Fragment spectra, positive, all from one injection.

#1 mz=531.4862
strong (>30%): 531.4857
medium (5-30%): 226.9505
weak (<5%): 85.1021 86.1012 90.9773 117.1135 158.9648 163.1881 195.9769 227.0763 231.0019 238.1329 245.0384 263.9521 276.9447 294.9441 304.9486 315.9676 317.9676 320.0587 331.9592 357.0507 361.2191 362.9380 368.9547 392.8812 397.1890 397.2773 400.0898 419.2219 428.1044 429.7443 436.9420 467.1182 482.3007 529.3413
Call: The ion is C32H64N2NaO2+. Another ion of the same compound would help confirm this. Observed at 9.6 min.

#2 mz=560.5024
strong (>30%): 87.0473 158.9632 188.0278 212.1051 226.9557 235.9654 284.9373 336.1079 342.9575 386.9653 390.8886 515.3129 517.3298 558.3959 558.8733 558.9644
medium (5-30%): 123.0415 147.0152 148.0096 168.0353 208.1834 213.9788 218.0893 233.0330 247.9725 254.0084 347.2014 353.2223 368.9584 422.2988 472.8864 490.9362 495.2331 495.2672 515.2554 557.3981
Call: Best ion formula, uncertain: C36H66NO3+. This scan alone may not settle the call. Observed at 9.8 min.

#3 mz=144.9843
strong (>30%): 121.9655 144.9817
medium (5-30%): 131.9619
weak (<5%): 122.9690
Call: Best ion formula, uncertain: C5H2N2NaS+. This scan alone may not settle the call. Much of the strong signal is not assigned to this ion. Observed at 9.6 min.

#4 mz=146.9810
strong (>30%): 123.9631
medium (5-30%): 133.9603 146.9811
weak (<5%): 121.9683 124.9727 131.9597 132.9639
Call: Reads as inorganic or metal-containing ion. (p = 0.80). Observed at 9.8 min.

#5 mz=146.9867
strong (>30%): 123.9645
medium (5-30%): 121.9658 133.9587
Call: Reads as inorganic or metal-containing ion. (p = 0.80). Observed at 9.7 min.

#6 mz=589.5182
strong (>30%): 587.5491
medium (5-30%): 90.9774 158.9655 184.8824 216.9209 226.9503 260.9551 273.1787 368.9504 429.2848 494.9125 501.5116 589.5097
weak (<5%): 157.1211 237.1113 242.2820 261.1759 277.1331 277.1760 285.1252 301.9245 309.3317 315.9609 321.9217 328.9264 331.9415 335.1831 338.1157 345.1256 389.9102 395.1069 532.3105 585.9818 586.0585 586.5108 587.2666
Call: The ion is C36H70NaO4+. Another ion of the same compound would help confirm this. Observed at 9.5 min.

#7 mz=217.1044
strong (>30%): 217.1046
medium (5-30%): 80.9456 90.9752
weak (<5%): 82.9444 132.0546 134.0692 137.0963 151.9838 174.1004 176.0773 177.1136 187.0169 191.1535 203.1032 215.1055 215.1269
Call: Reads as inorganic or metal-containing ion. This scan alone may not settle the call. (p = 0.73). Observed at 9.9 min.

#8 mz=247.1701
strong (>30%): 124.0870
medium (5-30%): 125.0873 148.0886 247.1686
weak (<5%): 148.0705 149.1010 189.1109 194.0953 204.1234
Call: Best ion formula, uncertain: C16H23O2+. This scan alone may not settle the call. Observed at 9.6 min.

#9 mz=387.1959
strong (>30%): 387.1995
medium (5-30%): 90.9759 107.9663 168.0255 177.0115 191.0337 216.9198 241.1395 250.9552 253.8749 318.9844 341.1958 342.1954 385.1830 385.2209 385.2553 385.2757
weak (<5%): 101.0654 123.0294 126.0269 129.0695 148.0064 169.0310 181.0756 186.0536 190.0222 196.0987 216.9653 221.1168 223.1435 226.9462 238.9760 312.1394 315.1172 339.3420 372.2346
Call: Losses from the precursor: C6H10O4 to 241.1395. By mass alone: 129.0695 C10H9+. No formula scored well. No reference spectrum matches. Observed at 10.0 min.

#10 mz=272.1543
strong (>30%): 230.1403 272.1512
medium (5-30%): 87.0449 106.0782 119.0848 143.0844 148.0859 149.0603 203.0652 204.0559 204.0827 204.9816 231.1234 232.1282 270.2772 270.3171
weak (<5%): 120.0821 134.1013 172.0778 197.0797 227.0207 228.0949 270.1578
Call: By mass alone: 120.0821 C8H10N+. No formula scored well. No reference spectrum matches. Observed at 9.7 min.

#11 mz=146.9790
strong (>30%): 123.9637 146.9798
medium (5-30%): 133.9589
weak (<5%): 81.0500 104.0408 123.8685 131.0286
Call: Reads as inorganic or metal-containing ion. (p = 0.80). Observed at 9.6 min.

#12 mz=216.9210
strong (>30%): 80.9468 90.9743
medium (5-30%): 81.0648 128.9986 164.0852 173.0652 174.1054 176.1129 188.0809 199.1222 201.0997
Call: Best ion formula, uncertain: C5H4Cl3O3+. This scan alone may not settle the call. Observed at 9.7 min.

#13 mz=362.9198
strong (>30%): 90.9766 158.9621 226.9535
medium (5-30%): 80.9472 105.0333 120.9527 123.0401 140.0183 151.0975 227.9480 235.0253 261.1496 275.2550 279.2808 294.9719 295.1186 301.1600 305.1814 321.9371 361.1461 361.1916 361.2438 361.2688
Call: Reads as inorganic or metal-containing ion. (p = 0.80). Observed at 9.6 min.

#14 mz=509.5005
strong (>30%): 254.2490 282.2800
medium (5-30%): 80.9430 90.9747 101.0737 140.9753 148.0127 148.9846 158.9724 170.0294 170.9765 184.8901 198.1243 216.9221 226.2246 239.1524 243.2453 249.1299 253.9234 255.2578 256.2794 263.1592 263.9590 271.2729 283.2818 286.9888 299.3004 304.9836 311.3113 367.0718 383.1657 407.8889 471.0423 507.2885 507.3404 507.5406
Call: Tentatively N-[2-(tetradecanoylamino)ethyl]hexadecanamide, CCCCCCCCCCCCCCCC(=O)NCCNC(=O)CCCCCCCCCCCCC or a related isomer (C32H64N2O2, [M+H]+). This scan alone may not settle the call. (p = 0.51). Observed at 9.6 min.
Fragment ions: 282.2800 C18H36NO+; 271.2729 C16H35N2O+; 254.2490 C16H32NO+
Structure candidates for C32H64N2O2 [M+H]+, most likely first: N-[2-(tetradecanoylamino)ethyl]hexadecanamide, CCCCCCCCCCCCCCCC(=O)NCCNC(=O)CCCCCCCCCCCCC 51%; other 49%

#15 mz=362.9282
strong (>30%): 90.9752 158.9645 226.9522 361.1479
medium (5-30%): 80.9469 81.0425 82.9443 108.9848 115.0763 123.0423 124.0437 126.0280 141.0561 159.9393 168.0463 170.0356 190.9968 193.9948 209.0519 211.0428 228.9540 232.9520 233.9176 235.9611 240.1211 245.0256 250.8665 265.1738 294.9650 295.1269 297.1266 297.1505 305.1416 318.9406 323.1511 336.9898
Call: Reads as inorganic or metal-containing ion. This scan alone may not settle the call. (p = 0.65). Observed at 9.7 min.

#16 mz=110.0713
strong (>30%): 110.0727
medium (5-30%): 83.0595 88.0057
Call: The ion is C5H8N3+. This scan alone may not settle the call. Observed at 9.8 min.

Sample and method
Organism or sample type: Homo sapiens
MS platform: impact
Study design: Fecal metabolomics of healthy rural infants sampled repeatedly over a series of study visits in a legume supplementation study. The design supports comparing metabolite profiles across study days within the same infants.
Run details: time: day 18; material: feces; extract: ethanol-water (9:1); method: C18 reverse phase, ESI positive, Maxis Impact HD; clinical group: healthy
Title: Malawi Legume Study
Tags: Stool, metabolomics
